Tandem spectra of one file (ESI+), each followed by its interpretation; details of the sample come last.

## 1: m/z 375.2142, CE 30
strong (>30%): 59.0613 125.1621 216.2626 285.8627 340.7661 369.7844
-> Ion formula C17H36KO6+; adduct and structure open. Another ion of the same compound would help confirm this. Some main peaks are unassigned, so the spectrum may be mixed. Retention 12.5 min.

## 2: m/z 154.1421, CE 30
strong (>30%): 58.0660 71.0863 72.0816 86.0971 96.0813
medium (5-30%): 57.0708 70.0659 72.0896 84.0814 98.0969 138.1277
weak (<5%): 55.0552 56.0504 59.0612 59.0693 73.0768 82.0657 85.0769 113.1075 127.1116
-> Ion formula C9H17N2+; adduct and structure open. What was isolated is the M+1 isotope of that ion. Retention 12.5 min.

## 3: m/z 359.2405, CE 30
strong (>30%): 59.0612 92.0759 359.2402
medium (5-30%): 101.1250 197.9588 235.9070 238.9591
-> Ion formula C17H36NaO6+; adduct and structure open. Another ion of the same compound would help confirm this. Some main peaks are unassigned, so the spectrum may be mixed. Retention 12.5 min.

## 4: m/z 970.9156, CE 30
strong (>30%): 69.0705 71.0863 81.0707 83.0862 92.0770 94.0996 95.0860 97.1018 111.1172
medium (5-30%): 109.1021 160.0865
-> Likely formula C63H116O5 ([M+NH4]+, ion C63H120NO5+). Retention 12.4 min.
Assigned peaks: m/z 111.1172 C8H15+; m/z 109.1021 C8H13+; m/z 97.1018 C7H13+; m/z 95.0860 C7H11+; m/z 83.0862 C6H11+; m/z 81.0707 C6H9+; m/z 71.0863 C5H11+; m/z 69.0705 C5H9+

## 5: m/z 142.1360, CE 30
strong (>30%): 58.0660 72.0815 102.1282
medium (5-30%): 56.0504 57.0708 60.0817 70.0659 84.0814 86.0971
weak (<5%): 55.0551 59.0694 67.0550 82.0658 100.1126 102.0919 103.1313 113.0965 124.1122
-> Low-mass fragments fit 86.0971 C5H12N+, 84.0814 C5H10N+, 72.0815 C4H10N+, 70.0659 C4H8N+. Commonly read as 84.0814 (lysine or pipecolate immonium), though other structures fit. The spectrum may be mixed. Retention 12.5 min.

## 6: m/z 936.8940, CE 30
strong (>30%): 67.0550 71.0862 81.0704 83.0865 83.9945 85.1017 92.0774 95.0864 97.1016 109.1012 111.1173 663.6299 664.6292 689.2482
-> Tentative composition C59H118NO6+. Retention 12.4 min.
Assigned peaks: m/z 663.6299 C43H83O4+; m/z 111.1173 C8H15+; m/z 109.1012 C8H13+; m/z 97.1016 C7H13+; m/z 95.0864 C7H11+; m/z 85.1017 C6H13+; m/z 83.0865 C6H11+; m/z 81.0704 C6H9+; m/z 71.0862 C5H11+; m/z 67.0550 C5H7+

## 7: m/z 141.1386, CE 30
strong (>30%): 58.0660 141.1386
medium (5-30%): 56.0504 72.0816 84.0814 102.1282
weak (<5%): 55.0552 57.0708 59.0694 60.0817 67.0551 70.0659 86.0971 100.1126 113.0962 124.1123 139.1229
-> Likely formula C8H16N2 ([M+H]+, ion C8H17N2+). Retention 12.4 min.
Assigned peaks: m/z 141.1386 C8H17N2+ precursor; m/z 102.1282 C6H16N+ (loss of C2HN); m/z 86.0971 C5H12N+ (loss of C3H5N); m/z 84.0814 C5H10N+ (loss of C3H7N); m/z 72.0816 C4H10N+ (loss of C4H7N); m/z 70.0659 C4H8N+ (loss of C4H9N); m/z 58.0660 C3H8N+ (loss of C5H9N); m/z 57.0708 C4H9+ (loss of C4H8N2); m/z 56.0504 C3H6N+ (loss of C5H11N)

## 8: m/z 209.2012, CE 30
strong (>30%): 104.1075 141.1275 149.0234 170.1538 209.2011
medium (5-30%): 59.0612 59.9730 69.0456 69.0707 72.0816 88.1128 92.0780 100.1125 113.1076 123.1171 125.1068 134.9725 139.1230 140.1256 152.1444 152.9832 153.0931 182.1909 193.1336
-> Tentative composition C13H25N2+. This spectrum alone may not be enough to confirm it. Some main peaks are unassigned, so the spectrum may be mixed. Retention 12.4 min.

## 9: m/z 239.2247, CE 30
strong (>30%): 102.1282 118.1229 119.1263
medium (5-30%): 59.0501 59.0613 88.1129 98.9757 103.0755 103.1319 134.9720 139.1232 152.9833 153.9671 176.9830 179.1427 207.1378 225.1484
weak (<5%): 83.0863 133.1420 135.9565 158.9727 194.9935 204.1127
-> Low-mass fragments fit 139.1232 C8H15N2+, 102.1282 C6H16N+, 88.1129 C5H14N+. Retention 12.5 min.

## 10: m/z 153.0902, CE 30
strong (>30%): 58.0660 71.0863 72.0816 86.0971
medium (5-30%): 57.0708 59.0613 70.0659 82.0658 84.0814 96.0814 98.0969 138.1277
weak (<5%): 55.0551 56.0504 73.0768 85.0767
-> Low-mass fragments fit 96.0814 C6H10N+, 84.0814 C5H10N+, 82.0658 C5H8N+, 72.0816 C4H10N+, 71.0863 C5H11+. The spectrum may be mixed. Retention 12.6 min.

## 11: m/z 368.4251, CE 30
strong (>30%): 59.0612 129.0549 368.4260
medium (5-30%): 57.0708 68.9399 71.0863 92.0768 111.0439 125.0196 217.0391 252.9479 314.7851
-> Low-mass fragments fit 129.0549 C6H9O3+, 71.0863 C5H11+. Retention 12.6 min.

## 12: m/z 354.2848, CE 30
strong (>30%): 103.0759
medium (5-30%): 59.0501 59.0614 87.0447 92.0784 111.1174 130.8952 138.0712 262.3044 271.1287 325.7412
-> Likely formula C17H36O6 ([M+NH4]+, ion C17H40NO6+). Likely class: Organooxygen compounds. A better scan would help confirm this. Retention 12.5 min.
Assigned peaks: m/z 111.1174 C8H15+; m/z 103.0759 C5H11O2+; m/z 87.0447 C4H7O2+; m/z 59.0501 C3H7O+
Possible structures for C17H36O6 [M+NH4]+ (probability): CCCCOCCOCCOCOCCOCCOCCCC 0.38; none of these 0.62

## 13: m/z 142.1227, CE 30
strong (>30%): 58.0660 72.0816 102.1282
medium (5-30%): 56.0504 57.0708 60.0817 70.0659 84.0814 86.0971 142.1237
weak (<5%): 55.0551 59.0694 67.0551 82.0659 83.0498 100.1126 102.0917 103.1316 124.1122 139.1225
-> Likely formula C8H15NO ([M+H]+, ion C8H16NO+). The spectrum may be mixed. Retention 12.6 min.
Assigned peaks: m/z 142.1237 C8H16NO+ precursor; m/z 102.0917 C5H12NO+ (loss of C3H4); m/z 86.0971 C5H12N+ (loss of C3H4O); m/z 84.0814 C5H10N+ (loss of C3H6O); m/z 72.0816 C4H10N+ (loss of C4H6O); m/z 70.0659 C4H8N+ (loss of C4H8O); m/z 60.0817 C3H10N+ (loss of C5H6O); m/z 58.0660 C3H8N+ (loss of C5H8O); m/z 57.0708 C4H9+ (loss of C4H7NO); m/z 56.0504 C3H6N+ (loss of C5H10O)

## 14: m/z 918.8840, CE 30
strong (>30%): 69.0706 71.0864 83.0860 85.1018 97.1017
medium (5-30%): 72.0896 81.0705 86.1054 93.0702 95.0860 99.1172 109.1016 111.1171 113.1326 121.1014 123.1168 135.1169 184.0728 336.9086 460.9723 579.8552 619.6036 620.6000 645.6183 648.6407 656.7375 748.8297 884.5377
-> Tentative composition C59H116NO5+. Retention 12.4 min.
Assigned peaks: m/z 748.8297 C51H106NO+; m/z 620.6000 C40H78NO3+; m/z 619.6036 C41H79O3+; m/z 135.1169 C10H15+; m/z 123.1168 C9H15+; m/z 121.1014 C9H13+; m/z 113.1326 C8H17+; m/z 111.1171 C8H15+; m/z 109.1016 C8H13+; m/z 99.1172 C7H15+; m/z 97.1017 C7H13+; m/z 95.0860 C7H11+; m/z 93.0702 C7H9+; m/z 85.1018 C6H13+; m/z 83.0860 C6H11+; m/z 81.0705 C6H9+; m/z 71.0864 C5H11+; m/z 69.0706 C5H9+

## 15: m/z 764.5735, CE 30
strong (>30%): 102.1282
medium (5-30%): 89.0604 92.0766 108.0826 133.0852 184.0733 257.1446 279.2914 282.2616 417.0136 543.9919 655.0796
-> Low-mass fragments fit 102.1282 C6H16N+, 89.0604 C4H9O2+. Retention 12.5 min.

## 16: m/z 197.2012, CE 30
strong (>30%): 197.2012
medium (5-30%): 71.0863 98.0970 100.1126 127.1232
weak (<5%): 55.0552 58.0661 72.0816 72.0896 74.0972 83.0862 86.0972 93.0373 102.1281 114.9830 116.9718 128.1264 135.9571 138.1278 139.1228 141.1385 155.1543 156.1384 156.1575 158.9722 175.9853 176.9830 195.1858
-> Likely formula C12H24N2 ([M+H]+, ion C12H25N2+). Retention 12.6 min.
Assigned peaks: m/z 197.2012 C12H25N2+ precursor; m/z 155.1543 C9H19N2+ (loss of C3H6); m/z 141.1385 C8H17N2+ (loss of C4H8); m/z 139.1228 C8H15N2+ (loss of C4H10); m/z 138.1278 C9H16N+ (loss of C3H9N); m/z 127.1232 C7H15N2+ (loss of C5H10); m/z 102.1281 C6H16N+ (loss of C6H9N); m/z 100.1126 C6H14N+ (loss of C6H11N); m/z 98.0970 C6H12N+ (loss of C6H13N); m/z 86.0972 C5H12N+; m/z 83.0862 C6H11+; m/z 74.0972 C4H12N+; m/z 72.0816 C4H10N+; m/z 71.0863 C5H11+; m/z 58.0661 C3H8N+; m/z 55.0552 C4H7+

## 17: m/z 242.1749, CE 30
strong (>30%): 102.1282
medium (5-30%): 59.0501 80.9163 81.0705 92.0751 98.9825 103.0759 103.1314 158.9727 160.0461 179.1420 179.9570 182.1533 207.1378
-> Tentative composition C13H24NO3+. A better scan would help confirm this. Retention 12.4 min.
Assigned peaks: m/z 103.0759 C5H11O2+; m/z 102.1282 C6H16N+; m/z 81.0705 C6H9+; m/z 59.0501 C3H7O+

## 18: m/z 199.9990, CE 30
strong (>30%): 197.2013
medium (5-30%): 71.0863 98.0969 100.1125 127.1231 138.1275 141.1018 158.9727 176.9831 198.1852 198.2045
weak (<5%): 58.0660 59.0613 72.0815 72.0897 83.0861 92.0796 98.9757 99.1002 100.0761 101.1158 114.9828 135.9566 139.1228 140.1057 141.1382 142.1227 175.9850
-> No confident match or formula. Retention 12.5 min.

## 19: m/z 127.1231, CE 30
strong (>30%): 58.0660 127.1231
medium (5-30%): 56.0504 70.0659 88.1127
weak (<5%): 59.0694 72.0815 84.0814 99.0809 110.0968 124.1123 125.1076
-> Likely formula C7H14N2 ([M+H]+, ion C7H15N2+). Retention 12.5 min.
Assigned peaks: m/z 127.1231 C7H15N2+ precursor; m/z 88.1127 C5H14N+ (loss of C2HN); m/z 72.0815 C4H10N+ (loss of C3H5N); m/z 70.0659 C4H8N+ (loss of C3H7N); m/z 58.0660 C3H8N+ (loss of C4H7N); m/z 56.0504 C3H6N+ (loss of C4H9N)

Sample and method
Source: Homo sapiens
MS platform: Thermo Q Exactive Orbitrap
Material: cultured cells
Strain: THP1
Genotype: IFITM3 overexpression
Sample metadata: chromatography: Reversed phase; ACQUITY UPLC HSS T3 (150 x 2.1mm,1.8um); group: THP1 Oe-IFITM3
Data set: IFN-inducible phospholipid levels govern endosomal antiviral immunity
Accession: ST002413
